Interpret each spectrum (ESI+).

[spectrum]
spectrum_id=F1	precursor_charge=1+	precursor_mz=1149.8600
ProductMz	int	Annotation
86.096	20.7	C5H12N+
125.001	3.7
146.982	18.5
184.073	100.0
185.077	6.9
Annotation: Likely the lipid LPC O-22:1 (C30H62NO6P, [2M+Na]+). Another ion of the same compound would help confirm this. Estimated probability 0.74. RT = 326 s

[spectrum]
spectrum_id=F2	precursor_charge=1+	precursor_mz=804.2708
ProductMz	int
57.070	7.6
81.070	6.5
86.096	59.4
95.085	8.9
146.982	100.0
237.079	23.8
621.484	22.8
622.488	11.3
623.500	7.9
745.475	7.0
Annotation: Formula: undetermined. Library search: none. RT = 390 s

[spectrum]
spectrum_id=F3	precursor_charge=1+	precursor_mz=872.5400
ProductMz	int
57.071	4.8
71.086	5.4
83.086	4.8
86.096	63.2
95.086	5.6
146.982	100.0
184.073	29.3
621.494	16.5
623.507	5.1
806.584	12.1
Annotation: Formula: undetermined. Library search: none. RT = 353 s

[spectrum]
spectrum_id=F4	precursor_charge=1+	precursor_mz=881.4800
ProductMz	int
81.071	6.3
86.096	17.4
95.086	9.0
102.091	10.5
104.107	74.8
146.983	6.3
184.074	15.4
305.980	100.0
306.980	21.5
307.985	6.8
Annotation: Formula: undetermined. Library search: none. RT = 314 s

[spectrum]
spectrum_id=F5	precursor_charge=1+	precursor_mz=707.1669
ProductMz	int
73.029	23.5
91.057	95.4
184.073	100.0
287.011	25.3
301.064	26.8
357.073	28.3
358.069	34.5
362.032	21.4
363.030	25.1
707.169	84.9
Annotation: Formula: undetermined. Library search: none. RT = 38 s

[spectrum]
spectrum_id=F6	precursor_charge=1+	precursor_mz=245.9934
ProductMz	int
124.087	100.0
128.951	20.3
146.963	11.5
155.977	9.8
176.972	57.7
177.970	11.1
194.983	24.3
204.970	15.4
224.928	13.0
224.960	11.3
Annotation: Reads as inorganic or metal-containing ion. Estimated probability 0.80. RT = 56 s

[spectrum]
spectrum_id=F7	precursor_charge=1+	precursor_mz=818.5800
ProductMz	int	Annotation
57.071	5.2	C4H9+
71.086	5.2	C5H11+
85.102	4.1	C6H13+
86.096	34.9	C5H12N+
125.001	4.1	C2H6O4P+
146.982	39.2
184.073	100.0	C5H15NO4P+
185.077	7.1
Annotation: Tentatively the lipid PC 36:2;O2 (C44H84NO10P, [M+H]+). This scan alone may not settle the call. Estimated probability 0.58. RT = 22 s

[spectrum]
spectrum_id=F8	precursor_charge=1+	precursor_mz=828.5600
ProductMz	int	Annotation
81.071	3.2
86.096	35.7	C5H12N+
95.086	3.8
104.108	3.3
125.001	4.6	C2H6O4P+
146.982	37.0
184.050	3.2
184.073	100.0	C5H15NO4P+
185.076	7.1
645.485	8.0
Annotation: Likely the lipid PC 40:9 (C48H78NO8P, [M+H]+). Estimated probability 0.83. RT = 320 s

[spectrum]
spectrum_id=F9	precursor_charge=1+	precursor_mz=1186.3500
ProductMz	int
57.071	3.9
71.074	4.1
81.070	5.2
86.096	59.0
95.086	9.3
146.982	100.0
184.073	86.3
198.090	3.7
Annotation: Formula: undetermined. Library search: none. RT = 377 s

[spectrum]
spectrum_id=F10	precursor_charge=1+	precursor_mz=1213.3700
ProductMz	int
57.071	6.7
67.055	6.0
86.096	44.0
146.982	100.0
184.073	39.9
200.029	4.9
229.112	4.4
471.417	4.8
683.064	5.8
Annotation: Formula: undetermined. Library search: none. RT = 435 s

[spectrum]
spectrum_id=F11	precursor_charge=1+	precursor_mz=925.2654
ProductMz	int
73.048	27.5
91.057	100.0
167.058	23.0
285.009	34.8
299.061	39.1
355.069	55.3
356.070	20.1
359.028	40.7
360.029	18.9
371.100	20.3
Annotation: Reads as siloxane background ion. Estimated probability 0.95. RT = 400 s

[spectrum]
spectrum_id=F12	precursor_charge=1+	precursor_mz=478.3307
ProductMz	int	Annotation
71.073	6.8
86.096	100.0	C5H12N+
95.086	10.9	C7H11+
125.001	21.7	C2H6O4P+
163.016	34.2
184.076	21.4	C12H10NO+
299.065	6.9
339.289	47.7	C21H39O3+
419.264	7.3
478.329	99.6	C24H49NO6P+ (precursor)
Annotation: Tentative composition C24H49NO6P+. Another ion of the same compound would help confirm this. Estimated probability 0.76. RT = 307 s

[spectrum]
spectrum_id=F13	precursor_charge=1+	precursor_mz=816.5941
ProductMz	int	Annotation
55.055	4.7	C4H7+
57.070	5.2	C4H9+
69.070	8.6	C5H9+
71.086	4.4	C5H11+
83.085	6.0	C6H11+
86.096	30.5	C5H12N+
97.101	5.7	C7H13+
146.982	31.0	C2H5NaO4P+
184.073	100.0
185.077	5.2
Annotation: Tentative composition C46H84NNaO7P+. Likely class: Glycerophospholipids. Estimated probability 0.57. RT = 10 s

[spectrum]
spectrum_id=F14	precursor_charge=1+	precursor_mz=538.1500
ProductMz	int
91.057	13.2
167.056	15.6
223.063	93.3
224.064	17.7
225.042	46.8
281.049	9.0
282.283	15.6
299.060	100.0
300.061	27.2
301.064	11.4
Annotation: Reads as siloxane background ion. Estimated probability 0.95. RT = 38 s

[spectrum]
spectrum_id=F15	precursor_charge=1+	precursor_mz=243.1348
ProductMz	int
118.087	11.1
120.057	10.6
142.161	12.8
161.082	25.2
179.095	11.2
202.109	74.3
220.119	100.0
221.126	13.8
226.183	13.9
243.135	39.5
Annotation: Composition C12H15N6+; not identified further. Another ion of the same compound would help confirm this. RT = 5 s

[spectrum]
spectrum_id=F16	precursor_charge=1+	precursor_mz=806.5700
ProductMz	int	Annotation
67.054	6.4	C5H7+
81.070	8.7	C6H9+
86.096	55.3	C5H12N+
95.085	8.2	C7H11+
125.000	4.5
146.982	94.9	C2H5NaO4P+
184.073	100.0
623.499	13.9
624.501	6.5
747.492	4.6	C41H73NaO8P+ (C3H9N lost)
Annotation: Tentative composition C44H82NNaO8P+. Likely class: Glycerophospholipids. Estimated probability 0.60. RT = 9 s

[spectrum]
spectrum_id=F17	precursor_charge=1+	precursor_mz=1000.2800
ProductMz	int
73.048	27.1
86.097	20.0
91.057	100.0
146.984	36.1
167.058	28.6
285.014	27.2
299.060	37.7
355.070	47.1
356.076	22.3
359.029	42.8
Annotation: Reads as siloxane background ion. Estimated probability 0.95. RT = 438 s

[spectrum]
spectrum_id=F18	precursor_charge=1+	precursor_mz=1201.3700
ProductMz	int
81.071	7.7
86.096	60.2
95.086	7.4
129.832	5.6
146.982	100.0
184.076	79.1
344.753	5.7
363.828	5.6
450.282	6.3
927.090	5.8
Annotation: Formula: undetermined. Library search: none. RT = 403 s

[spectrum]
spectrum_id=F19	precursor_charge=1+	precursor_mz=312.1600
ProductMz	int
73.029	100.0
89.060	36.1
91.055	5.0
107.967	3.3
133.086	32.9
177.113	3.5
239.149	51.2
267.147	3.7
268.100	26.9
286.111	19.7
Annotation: Formula: undetermined. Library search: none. RT = 37 s

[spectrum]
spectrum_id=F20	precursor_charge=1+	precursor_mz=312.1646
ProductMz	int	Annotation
60.045	4.0
73.029	100.0	C3H5O2+
89.060	41.9	C4H9O2+
133.086	39.7	C6H13O3+
177.113	4.2	C8H17O4+
239.148	48.0	C10H23O6+ (C2H3NO2 lost)
240.154	7.9
267.146	4.4	C11H23O7+ (CH3NO lost)
268.096	40.4
286.111	23.9
Annotation: Likely formula C12H22O8 ([M+NH4]+, ion C12H26NO8+). Estimated probability 0.82. RT = 17 s.
Structure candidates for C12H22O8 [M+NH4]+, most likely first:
  O=COCCOCCOCCOCCOCCOC=O (in silico) 0.16
  O=C(O)CCOCCOCCOCCOCCC(=O)O 0.05
  not listed 0.79

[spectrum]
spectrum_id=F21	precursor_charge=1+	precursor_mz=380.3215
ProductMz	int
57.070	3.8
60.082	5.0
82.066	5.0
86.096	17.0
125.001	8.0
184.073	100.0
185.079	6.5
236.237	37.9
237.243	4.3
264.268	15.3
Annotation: Formula: undetermined. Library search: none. RT = 308 s

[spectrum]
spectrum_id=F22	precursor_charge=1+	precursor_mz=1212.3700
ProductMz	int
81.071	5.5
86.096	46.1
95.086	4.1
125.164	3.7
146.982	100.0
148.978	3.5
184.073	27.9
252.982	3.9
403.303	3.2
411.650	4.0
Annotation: Formula: undetermined. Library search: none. RT = 442 s

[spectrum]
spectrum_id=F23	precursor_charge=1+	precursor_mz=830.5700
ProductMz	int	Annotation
67.054	5.3	C5H7+
81.070	6.8	C6H9+
86.096	56.8	C5H12N+
91.054	5.6	C7H7+
95.085	8.4	C7H11+
146.982	100.0	C2H5NaO4P+
184.076	6.8	C12H10NO+
647.499	11.8
648.501	6.5
649.515	11.2
Annotation: Tentative composition C46H82NNaO8P+. Likely class: Glycerophospholipids. Estimated probability 0.69. RT = 390 s

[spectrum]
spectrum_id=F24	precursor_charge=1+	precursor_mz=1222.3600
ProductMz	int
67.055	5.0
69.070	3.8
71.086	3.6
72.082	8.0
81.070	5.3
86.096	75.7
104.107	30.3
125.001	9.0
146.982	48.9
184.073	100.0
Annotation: Formula: undetermined. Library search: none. RT = 462 s

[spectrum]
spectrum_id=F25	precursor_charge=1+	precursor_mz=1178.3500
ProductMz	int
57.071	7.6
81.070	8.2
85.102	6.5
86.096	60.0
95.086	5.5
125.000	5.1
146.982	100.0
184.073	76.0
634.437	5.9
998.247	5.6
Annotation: Formula: undetermined. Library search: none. RT = 16 s

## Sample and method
Acquired on: Q Exactive
Preparation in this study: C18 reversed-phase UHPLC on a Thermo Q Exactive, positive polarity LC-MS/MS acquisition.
Run type: pooled QC
Method: C18 RP-UHPLC, positive mode, Q Exactive
Data set: ONR HumanStudy
Accession: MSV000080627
